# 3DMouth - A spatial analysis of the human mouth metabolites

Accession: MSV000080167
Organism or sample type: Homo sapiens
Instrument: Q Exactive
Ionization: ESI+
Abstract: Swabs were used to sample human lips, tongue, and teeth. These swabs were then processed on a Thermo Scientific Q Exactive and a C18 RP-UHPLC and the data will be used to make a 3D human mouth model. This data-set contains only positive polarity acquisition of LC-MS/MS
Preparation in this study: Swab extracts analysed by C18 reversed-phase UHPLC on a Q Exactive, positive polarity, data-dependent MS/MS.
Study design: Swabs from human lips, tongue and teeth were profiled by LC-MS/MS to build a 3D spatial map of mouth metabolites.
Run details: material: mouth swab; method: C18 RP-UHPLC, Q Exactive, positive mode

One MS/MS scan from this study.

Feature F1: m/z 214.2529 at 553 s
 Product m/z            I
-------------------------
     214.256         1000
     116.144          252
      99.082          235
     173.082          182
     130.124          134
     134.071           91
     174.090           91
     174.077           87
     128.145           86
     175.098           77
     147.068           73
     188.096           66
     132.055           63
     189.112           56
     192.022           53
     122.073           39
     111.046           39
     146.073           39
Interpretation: Ion formula probably C14H32N+.
